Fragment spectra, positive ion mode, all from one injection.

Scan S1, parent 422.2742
peak(388.241, 232) / peak(387.238, 1000) "C20H35O7+ (H2O + NH3 lost)" / peak(258.101, 456) / peak(245.138, 507) "C12H21O5+" / peak(227.128, 405) "C12H19O4+" / peak(217.144, 424) "C11H21O4+" / peak(189.112, 705) "C9H17O4+" / peak(163.075, 232) "C10H11O2+" / peak(125.096, 904) "C8H13O+" / peak(105.034, 231) "C7H5O+" / peak(97.101, 642) "C7H13+" / peak(83.086, 308) "C6H11+" / peak(59.050, 357) "C3H7O+" / peak(55.055, 215) "C4H7+"
ID: Ion C20H40NO8+, likely [M+NH4]+ of C20H36O8; structure open. A better scan would help confirm this. Confidence 0.71. Observed at 179 s.

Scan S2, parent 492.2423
peak(295.153, 89) "C16H23O5+" / peak(235.133, 183) "C14H19O3+" / peak(176.115, 104) / peak(175.112, 774) "C12H15O+" / peak(157.101, 250) "C12H13+" / peak(133.101, 241) "C10H13+" / peak(131.086, 179) "C10H11+" / peak(129.070, 86) "C10H9+" / peak(121.065, 75) "C8H9O+" / peak(118.073, 90) / peak(117.070, 1000) "C9H9+" / peak(105.070, 89) "C8H9+" / peak(95.049, 425) "C6H7O+" / peak(91.054, 118) "C7H7+"
ID: Ion C22H38NO11+, likely [M+NH4]+ of C22H34O11; structure open. Confidence 0.89. Observed at 183 s.

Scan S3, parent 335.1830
peak(335.183, 1000) "C17H28NaO5+ precursor" / peak(149.060, 48) "C9H9O2+" / peak(143.107, 79) "C8H15O2+" / peak(125.096, 120) "C8H13O+" / peak(109.065, 31) "C7H9O+" / peak(107.086, 87) "C8H11+" / peak(99.044, 33) "C5H7O2+" / peak(97.101, 32) "C7H13+" / peak(95.085, 33) "C7H11+" / peak(85.065, 51) "C5H9O+" / peak(83.049, 31) "C5H7O+" / peak(81.070, 35) "C6H9+" / peak(71.050, 48) "C4H7O+" / peak(59.050, 52) "C3H7O+"
ID: Ion C17H28NaO5+, likely [M+Na]+ of C17H28O5; structure open. A better scan would help confirm this. Confidence 0.72. Observed at 161 s.

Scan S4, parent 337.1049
peak(337.104, 1000) "C15H22KO6+ precursor" / peak(257.981, 31) / peak(239.972, 79) / peak(181.966, 26) / peak(163.075, 31) "C10H11O2+" / peak(149.060, 28) "C9H9O2+" / peak(125.096, 25) "C8H13O+" / peak(123.117, 39) "C9H15+" / peak(123.080, 29) "C8H11O+" / peak(107.086, 26) "C8H11+" / peak(105.034, 141) "C7H5O+" / peak(97.065, 27) "C6H9O+" / peak(95.085, 39) "C7H11+" / peak(59.050, 29) "C3H7O+"
ID: Tentative composition C15H22KO6+. A better scan would help confirm this. Confidence 0.84. Observed at 179 s.

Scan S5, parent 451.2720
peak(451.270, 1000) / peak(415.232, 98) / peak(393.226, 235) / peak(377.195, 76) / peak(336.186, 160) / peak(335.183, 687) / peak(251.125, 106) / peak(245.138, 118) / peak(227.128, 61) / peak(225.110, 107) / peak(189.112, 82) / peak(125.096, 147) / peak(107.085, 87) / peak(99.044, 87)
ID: Tentative composition C21H40NO9+. The selected precursor is its M+1 isotope peak. Observed at 173 s.

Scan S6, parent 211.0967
peak(150.063, 111) / peak(149.060, 1000) "C9H9O2+ (C2H6O2 lost)" / peak(106.037, 44) / peak(105.034, 568) "C7H5O+"
ID: [M+H]+ of C11H14O4; a weak lead is 2-(2-Hydroxyethoxy)ethyl benzoate, O=C(OCCOCCO)c1ccccc1 or something close to it. Confidence 0.52. Observed at 169 s.
Ranked candidates for C11H14O4 [M+H]+: 0.44 2-(2-Hydroxyethoxy)ethyl benzoate, O=C(OCCOCCO)c1ccccc1; 0.56 other

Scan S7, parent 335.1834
peak(335.183, 1000) "C17H28NaO5+ precursor" / peak(149.060, 69) "C9H9O2+" / peak(125.096, 51) "C8H13O+" / peak(123.081, 44) "C8H11O+" / peak(109.065, 33) "C7H9O+" / peak(107.086, 36) "C8H11+" / peak(105.034, 37) "C7H5O+" / peak(99.044, 40) "C5H7O2+" / peak(97.065, 36) "C6H9O+" / peak(95.086, 47) "C7H11+" / peak(93.070, 33) "C7H9+" / peak(85.065, 30) "C5H9O+" / peak(81.070, 32) "C6H9+" / peak(59.050, 35) "C3H7O+"
ID: Tentative composition C17H28NaO5+. A better scan would help confirm this. Confidence 0.82. Observed at 172 s.
Ranked candidates for C17H28O5 [M+Na]+: 0.06 Arteether, CCOC1OC2OC3(C)CCC4C(C)CCC(C1C)C24OO3; 0.04 C=CCC1(C)C2OC(C)(C)OC2OC1(C)C1COC(C)(C)O1; 0.90 other

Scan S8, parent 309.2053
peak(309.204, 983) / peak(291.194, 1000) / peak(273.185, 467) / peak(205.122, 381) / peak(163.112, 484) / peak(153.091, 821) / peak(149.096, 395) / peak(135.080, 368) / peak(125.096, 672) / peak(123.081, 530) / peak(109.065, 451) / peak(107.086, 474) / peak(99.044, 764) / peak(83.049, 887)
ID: Neutral losses: 2 H2O to 273.185. Fragments with one fitting formula: 163.112 C11H15O+, 149.096 C10H13O+, 125.096 C8H13O+, 123.081 C8H11O+, 109.065 C7H9O+, 107.086 C8H11+, 99.044 C5H7O2+, 83.049 C5H7O+. Observed at 171 s.

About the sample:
Organism or sample type: Homo sapiens
MS platform: Q Exactive
Study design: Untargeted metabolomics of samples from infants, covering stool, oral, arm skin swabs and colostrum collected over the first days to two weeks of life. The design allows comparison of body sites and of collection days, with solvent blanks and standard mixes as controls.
Sample: material: oral cavity swab; time: day 4; extract: ethanol-water (9:1); method: C18 reverse phase, positive ESI, Q Exactive
Accession: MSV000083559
